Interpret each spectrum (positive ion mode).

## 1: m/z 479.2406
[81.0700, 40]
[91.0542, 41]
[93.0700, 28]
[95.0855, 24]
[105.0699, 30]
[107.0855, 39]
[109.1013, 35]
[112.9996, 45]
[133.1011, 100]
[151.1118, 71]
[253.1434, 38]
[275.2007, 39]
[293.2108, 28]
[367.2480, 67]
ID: Tentative formulas, best first: C22H40O9P+ (92% of fragment height). Top candidate: [M+H]+ of C22H39O9P. Assuming C22H40O9P+: fragments: 367.2480 C21H35O5+, 293.2108 C18H29O3+, 275.2007 C18H27O2+, 253.1434 C14H21O4+, 151.1118 C10H15O+, 133.1011 C10H13+, 112.9996 CH6O4P+, 109.1013 C8H13+, 107.0855 C8H11+, 105.0699 C8H9+, 95.0855 C7H11+, 93.0700 C7H9+, 91.0542 C7H7+, 81.0700 C6H9+. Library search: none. RT = 269 s

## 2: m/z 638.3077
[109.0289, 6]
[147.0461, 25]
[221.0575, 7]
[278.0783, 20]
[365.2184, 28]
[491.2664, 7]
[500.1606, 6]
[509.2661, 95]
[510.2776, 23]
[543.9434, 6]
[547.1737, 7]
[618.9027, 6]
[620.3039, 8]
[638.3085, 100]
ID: Neutral losses: C5H7NO3 to 509.2661. Small ions: 109.0289 C6H5O2+. No formula scored well. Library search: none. RT = 270 s

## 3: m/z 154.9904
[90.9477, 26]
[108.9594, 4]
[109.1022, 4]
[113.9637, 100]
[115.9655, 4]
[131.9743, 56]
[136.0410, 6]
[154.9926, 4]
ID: Likely inorganic or metal-containing ion. Confidence 0.80. RT = 270 s

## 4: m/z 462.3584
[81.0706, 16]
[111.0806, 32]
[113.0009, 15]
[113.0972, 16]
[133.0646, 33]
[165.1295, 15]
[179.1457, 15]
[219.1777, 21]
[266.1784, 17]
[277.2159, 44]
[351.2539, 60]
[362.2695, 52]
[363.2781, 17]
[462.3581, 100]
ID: Best ion formula, uncertain: C28H48NO4+. Confidence 0.83. RT = 271 s.
Fragment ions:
- m/z 462.3581 C28H48NO4+ (precursor)
- m/z 363.2781 C22H37NO3+•
- m/z 362.2695 C22H36NO3+
- m/z 351.2539 C21H35O4+
- m/z 277.2159 C18H29O2+
- m/z 133.0646 C9H9O+
- m/z 111.0806 C7H11O+
- m/z 81.0706 C6H9+
Possible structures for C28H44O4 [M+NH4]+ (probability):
- 1alpha,24,25-Trihydroxyvitamin D2, C=C1C(=CC=C2CCCC3(C)C2CCC3C(C)C=CC(C)(O)C(C)(C)O)CC(O)CC1O: 0.14
- C=C1C(=CC=C2CCCC3(C)C2CCC3C(C)C2CCC(C(C)(C)O)O2)CC(O)CC1O: 0.05
- COC(=O)C(=O)CC(C)C1CCC2(C)C3CCC4C(C)(C)C(O)CCC45CC35CCC12C: 0.04
- not listed: 0.77

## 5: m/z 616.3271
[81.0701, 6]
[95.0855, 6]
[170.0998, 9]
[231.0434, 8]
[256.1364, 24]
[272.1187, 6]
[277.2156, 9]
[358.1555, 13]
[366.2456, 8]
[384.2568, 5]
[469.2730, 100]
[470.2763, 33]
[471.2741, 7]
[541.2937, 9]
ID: Small ions: 95.0855 C7H11+, 81.0701 C6H9+. No formula scored well. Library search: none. RT = 271 s

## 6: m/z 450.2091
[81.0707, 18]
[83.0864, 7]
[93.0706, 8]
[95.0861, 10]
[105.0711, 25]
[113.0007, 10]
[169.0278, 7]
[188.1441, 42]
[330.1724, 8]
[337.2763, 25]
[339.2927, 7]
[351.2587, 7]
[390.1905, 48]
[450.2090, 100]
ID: Small ions: 95.0861 C7H11+, 93.0706 C7H9+, 83.0864 C6H11+, 81.0707 C6H9+. No formula scored well. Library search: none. RT = 271 s

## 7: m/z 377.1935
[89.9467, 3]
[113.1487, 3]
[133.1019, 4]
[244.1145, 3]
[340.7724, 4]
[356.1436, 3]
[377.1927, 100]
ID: Best ion formula, uncertain: C19H30NaO6+. A better scan would help confirm this. RT = 272 s

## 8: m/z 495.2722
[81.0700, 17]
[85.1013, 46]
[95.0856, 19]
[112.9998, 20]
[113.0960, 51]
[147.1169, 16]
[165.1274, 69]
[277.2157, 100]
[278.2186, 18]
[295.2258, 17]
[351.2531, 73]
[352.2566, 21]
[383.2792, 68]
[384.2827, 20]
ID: Small ions: 147.1169 C11H15+, 95.0856 C7H11+, 85.1013 C6H13+, 81.0700 C6H9+. No formula scored well. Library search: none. RT = 272 s

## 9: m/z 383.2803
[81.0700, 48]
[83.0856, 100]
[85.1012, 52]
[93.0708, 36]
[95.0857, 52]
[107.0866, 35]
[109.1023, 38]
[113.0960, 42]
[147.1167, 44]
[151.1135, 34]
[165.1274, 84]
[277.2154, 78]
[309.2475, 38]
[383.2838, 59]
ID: Small ions: 147.1167 C11H15+, 95.0857 C7H11+, 93.0708 C7H9+, 85.1012 C6H13+, 83.0856 C6H11+, 81.0700 C6H9+. Tentative formulas, best first: C23H35N4O+ (69% of fragment height). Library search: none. RT = 272 s

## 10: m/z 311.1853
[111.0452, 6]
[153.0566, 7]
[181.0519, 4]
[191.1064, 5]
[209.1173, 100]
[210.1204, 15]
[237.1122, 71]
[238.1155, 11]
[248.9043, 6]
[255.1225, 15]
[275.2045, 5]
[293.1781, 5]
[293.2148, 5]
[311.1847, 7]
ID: Best ion formula, uncertain: C17H27O5+. A better scan would help confirm this. Confidence 0.81. RT = 273 s.
Fragment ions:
- m/z 311.1847 C17H27O5+ (precursor)
- m/z 255.1225 C13H19O5+ (C4H8 lost)
- m/z 237.1122 C13H17O4+ (C4H10O lost)
- m/z 209.1173 C12H17O3+
- m/z 191.1064 C12H15O2+

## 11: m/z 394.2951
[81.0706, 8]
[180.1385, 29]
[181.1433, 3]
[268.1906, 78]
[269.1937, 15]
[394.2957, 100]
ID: Best ion formula, uncertain: C23H40NO4+. A better scan would help confirm this. Confidence 0.81. RT = 274 s.
Fragment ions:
- m/z 394.2957 C23H40NO4+ (precursor)
- m/z 268.1906 C15H26NO3+
- m/z 180.1385 C11H18NO+
- m/z 81.0706 C6H9+

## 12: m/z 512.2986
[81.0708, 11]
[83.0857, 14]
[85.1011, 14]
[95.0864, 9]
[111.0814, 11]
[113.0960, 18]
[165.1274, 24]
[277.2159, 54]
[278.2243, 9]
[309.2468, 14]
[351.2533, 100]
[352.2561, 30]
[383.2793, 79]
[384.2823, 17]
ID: Small ions: 95.0864 C7H11+, 85.1011 C6H13+, 83.0857 C6H11+, 81.0708 C6H9+. No formula scored well. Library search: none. RT = 275 s

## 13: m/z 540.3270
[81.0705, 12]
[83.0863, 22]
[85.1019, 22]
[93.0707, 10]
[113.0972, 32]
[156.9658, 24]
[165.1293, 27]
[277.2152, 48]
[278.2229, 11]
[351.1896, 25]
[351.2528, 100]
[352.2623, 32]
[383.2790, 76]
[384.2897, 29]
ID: Small ions: 93.0707 C7H9+, 85.1019 C6H13+, 83.0863 C6H11+, 81.0705 C6H9+. No formula scored well. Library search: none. RT = 275 s

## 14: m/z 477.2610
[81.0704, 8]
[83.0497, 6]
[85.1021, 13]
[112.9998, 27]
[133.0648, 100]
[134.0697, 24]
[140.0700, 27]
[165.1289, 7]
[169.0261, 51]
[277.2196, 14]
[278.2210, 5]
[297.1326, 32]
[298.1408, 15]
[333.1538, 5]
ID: Small ions: 85.1021 C6H13+, 83.0497 C5H7O+, 81.0704 C6H9+. No formula scored well. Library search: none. RT = 275 s

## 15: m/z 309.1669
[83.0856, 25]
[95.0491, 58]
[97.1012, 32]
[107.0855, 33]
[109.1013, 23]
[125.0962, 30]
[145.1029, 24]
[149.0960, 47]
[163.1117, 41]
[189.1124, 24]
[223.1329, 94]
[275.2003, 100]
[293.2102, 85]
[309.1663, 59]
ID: Likely formula C15H26O5 ([M+Na]+, ion C15H26NaO5+). A better scan would help confirm this. Confidence 0.70. RT = 276 s.
Fragment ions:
- m/z 309.1663 C15H26NaO5+ (precursor)
- m/z 223.1329 C13H19O3+ (C2H7NaO2 lost)
- m/z 189.1124 C9H17O4+
- m/z 163.1117 C11H15O+
- m/z 149.0960 C10H13O+
- m/z 125.0962 C8H13O+
- m/z 109.1013 C8H13+
- m/z 107.0855 C8H11+
- m/z 97.1012 C7H13+
- m/z 95.0491 C6H7O+
- m/z 83.0856 C6H11+

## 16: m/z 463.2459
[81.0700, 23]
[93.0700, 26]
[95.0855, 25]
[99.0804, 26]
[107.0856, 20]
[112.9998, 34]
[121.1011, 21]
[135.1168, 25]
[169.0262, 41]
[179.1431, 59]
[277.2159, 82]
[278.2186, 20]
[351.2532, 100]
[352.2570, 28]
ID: Tentative formulas, best first: C22H40O8P+ (91% of fragment height). Top candidate: [M+H]+ of C22H39O8P. Assuming C22H40O8P+: assigned ions: 351.2532 C21H35O4+, 277.2159 C18H29O2+, 179.1431 C12H19O+, 169.0262 C4H10O5P+, 135.1168 C10H15+, 121.1011 C9H13+, 112.9998 CH6O4P+, 107.0856 C8H11+, 99.0804 C6H11O+, 95.0855 C7H11+, 93.0700 C7H9+, 81.0700 C6H9+. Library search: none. RT = 277 s

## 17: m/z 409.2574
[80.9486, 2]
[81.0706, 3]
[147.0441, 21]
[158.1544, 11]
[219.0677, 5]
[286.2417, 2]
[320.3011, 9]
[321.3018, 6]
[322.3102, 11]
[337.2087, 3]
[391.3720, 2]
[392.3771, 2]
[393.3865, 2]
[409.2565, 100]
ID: Best ion formula, uncertain: C23H37O6+. A better scan would help confirm this. RT = 277 s

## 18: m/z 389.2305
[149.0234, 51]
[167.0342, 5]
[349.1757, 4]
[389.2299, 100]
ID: Best ion formula, uncertain: C21H34NaO5+. This ion alone may not settle the call. Confidence 0.69. RT = 279 s.
Fragment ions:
- m/z 389.2299 C21H34NaO5+ (precursor)
- m/z 167.0342 C8H7O4+
- m/z 149.0234 C8H5O3+

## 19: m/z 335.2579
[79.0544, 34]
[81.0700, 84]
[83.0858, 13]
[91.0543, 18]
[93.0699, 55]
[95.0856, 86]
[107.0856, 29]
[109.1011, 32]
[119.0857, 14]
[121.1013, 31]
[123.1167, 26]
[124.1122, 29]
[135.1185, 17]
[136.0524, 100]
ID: Small ions: 124.1122 C8H14N+, 123.1167 C9H15+, 121.1013 C9H13+, 119.0857 C9H11+, 109.1011 C8H13+, 107.0856 C8H11+, 95.0856 C7H11+, 93.0699 C7H9+, 91.0543 C7H7+, 83.0858 C6H11+, 81.0700 C6H9+, 79.0544 C6H7+. Often a marker: 91.0543 (benzyl or tropylium); isomers are possible. No formula scored well. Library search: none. RT = 279 s

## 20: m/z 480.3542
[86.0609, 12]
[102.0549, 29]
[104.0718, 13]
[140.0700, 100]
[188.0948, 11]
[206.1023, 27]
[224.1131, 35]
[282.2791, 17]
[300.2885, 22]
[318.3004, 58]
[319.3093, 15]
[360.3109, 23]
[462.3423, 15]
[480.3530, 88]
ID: Likely formula C24H49NO8 ([M+H]+, ion C24H50NO8+). A better scan would help confirm this. Confidence 0.90. RT = 279 s.
Fragment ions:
- m/z 480.3530 C24H50NO8+ (precursor)
- m/z 462.3423 C24H48NO7+ (H2O lost)
- m/z 360.3109 C20H42NO4+
- m/z 318.3004 C18H40NO3+
- m/z 300.2885 C18H38NO2+
- m/z 282.2791 C18H36NO+
- m/z 224.1131 C8H18NO6+
- m/z 206.1023 C8H16NO5+
- m/z 140.0700 C7H10NO2+
- m/z 102.0549 C4H8NO2+
- m/z 86.0609 C4H8NO+

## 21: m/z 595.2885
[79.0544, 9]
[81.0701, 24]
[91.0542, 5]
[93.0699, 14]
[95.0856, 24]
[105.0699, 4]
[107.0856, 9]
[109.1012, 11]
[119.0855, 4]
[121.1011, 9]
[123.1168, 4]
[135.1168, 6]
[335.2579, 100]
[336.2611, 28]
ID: Probably LPI 18:3, C27H47O12P, as [M+H]+. Confidence 0.73. RT = 280 s.
Fragment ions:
- m/z 335.2579 C21H35O3+
- m/z 135.1168 C10H15+
- m/z 123.1168 C9H15+
- m/z 121.1011 C9H13+
- m/z 119.0855 C9H11+
- m/z 109.1012 C8H13+
- m/z 107.0856 C8H11+
- m/z 105.0699 C8H9+
- m/z 95.0856 C7H11+
- m/z 93.0699 C7H9+
- m/z 91.0542 C7H7+
- m/z 81.0701 C6H9+
- m/z 79.0544 C6H7+

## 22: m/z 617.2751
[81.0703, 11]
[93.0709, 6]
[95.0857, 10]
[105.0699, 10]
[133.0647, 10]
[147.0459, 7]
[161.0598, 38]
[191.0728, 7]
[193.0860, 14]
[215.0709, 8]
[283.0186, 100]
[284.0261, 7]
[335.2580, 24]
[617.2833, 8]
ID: Small ions: 105.0699 C8H9+, 95.0857 C7H11+, 81.0703 C6H9+. No formula scored well. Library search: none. RT = 281 s

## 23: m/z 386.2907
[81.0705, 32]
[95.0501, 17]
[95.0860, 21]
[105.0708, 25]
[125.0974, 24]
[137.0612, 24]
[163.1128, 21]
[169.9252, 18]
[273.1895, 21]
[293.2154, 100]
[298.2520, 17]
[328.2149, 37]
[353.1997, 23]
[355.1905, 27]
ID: Best ion formula, uncertain: C21H40NO5+. A better scan would help confirm this. Some main peaks are unassigned, so the spectrum may be mixed. RT = 281 s

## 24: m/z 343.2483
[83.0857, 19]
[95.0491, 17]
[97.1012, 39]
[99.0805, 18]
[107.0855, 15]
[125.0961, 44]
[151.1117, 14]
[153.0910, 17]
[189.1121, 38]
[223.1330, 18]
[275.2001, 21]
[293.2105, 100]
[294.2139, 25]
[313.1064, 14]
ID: A weak lead: FA 18:2;O3 methyl ester, C19H34O5, [M+H]+. Confidence 0.51. RT = 282 s.
Fragment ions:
- m/z 293.2105 C18H29O3+ (CH6O2 lost)
- m/z 275.2001 C18H27O2+ (CH8O3 lost)
- m/z 189.1121 C9H17O4+
- m/z 153.0910 C9H13O2+
- m/z 151.1117 C10H15O+
- m/z 125.0961 C8H13O+
- m/z 107.0855 C8H11+
- m/z 99.0805 C6H11O+
- m/z 97.1012 C7H13+
- m/z 95.0491 C6H7O+
- m/z 83.0857 C6H11+

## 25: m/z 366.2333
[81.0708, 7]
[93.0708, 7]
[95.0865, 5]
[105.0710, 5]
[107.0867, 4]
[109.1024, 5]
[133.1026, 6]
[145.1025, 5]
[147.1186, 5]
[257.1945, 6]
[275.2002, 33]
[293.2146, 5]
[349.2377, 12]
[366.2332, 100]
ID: Small ions: 93.0708 C7H9+, 81.0708 C6H9+. No formula scored well. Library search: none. RT = 283 s

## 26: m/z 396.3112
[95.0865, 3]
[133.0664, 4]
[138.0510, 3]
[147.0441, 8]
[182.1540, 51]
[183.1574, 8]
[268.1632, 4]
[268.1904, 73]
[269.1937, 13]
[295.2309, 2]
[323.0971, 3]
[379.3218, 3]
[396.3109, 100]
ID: Tentative formulas, best first: C23H42NO4+ (54% of fragment height). Assuming C23H42NO4+: fragment formulas: 268.1904 C15H26NO3+, 182.1540 C11H20NO+, 147.0441 C9H7O2+. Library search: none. RT = 286 s

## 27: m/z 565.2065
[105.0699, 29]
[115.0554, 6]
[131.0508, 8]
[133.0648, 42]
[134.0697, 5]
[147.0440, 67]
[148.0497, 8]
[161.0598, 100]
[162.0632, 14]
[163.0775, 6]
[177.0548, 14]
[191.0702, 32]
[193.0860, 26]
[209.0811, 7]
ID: Best ion formula, uncertain: C31H33O10+. Confidence 0.82. RT = 287 s.
Fragment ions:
- m/z 209.0811 C11H13O4+
- m/z 193.0860 C11H13O3+
- m/z 191.0702 C11H11O3+
- m/z 177.0548 C10H9O3+
- m/z 161.0598 C10H9O2+
- m/z 147.0440 C9H7O2+
- m/z 133.0648 C9H9O+
- m/z 105.0699 C8H9+
Possible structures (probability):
- COc1cc(C(O)C(C)Oc2c(OC)cc(C=CCOC(=O)C=Cc3ccc(O)cc3)cc2OC)cc2c1OCO2 as [M+H]+ (in silico): 0.08
- COc1cc(C(O)C(COC(=O)C=Cc2ccc(O)cc2)Oc2c(OC)cc(C=CCO)cc2OC)cc(OC)c1O as [M+H-H2O]+ (in silico): 0.03
- not listed: 0.89

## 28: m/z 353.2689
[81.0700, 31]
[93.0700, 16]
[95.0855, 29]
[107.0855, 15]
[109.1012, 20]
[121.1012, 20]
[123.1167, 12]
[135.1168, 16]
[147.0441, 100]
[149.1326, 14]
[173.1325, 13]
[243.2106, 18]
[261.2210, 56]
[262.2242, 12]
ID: Likely formula C21H36O4 ([M+H]+, ion C21H37O4+). Confidence 0.94. RT = 288 s.
Fragment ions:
- m/z 261.2210 C18H29O+ (C3H8O3 lost)
- m/z 243.2106 C18H27+
- m/z 173.1325 C13H17+
- m/z 149.1326 C11H17+
- m/z 147.0441 C9H7O2+
- m/z 135.1168 C10H15+
- m/z 123.1167 C9H15+
- m/z 121.1012 C9H13+
- m/z 109.1012 C8H13+
- m/z 107.0855 C8H11+
- m/z 95.0855 C7H11+
- m/z 93.0700 C7H9+
- m/z 81.0700 C6H9+

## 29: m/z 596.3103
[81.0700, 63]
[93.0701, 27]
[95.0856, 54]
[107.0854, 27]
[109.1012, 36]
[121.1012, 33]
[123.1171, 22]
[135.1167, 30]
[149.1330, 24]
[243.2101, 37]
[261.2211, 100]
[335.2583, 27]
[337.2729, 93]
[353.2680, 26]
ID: A weak lead: SQMG 18:3, C27H46O11S, [M+NH4]+. Confidence 0.54. RT = 289 s.
Fragment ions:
- m/z 353.2680 C21H37O4+
- m/z 337.2729 C21H37O3+
- m/z 335.2583 C21H35O3+
- m/z 261.2211 C18H29O+
- m/z 243.2101 C18H27+
- m/z 149.1330 C11H17+
- m/z 135.1167 C10H15+
- m/z 123.1171 C9H15+
- m/z 121.1012 C9H13+
- m/z 109.1012 C8H13+
- m/z 107.0854 C8H11+
- m/z 95.0856 C7H11+
- m/z 93.0701 C7H9+
- m/z 81.0700 C6H9+

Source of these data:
Sample origin: Zea mays with Bacillus subtilis
Mass spectrometer: Q-Exactive
Study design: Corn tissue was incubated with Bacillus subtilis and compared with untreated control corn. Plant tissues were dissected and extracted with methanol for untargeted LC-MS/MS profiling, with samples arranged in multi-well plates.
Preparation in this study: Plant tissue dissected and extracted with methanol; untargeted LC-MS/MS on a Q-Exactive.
Extract: methanol
Treatment: Bacillus subtilis inoculation
Material: corn plant tissue
Title: Corn-Bacillus Interaction V
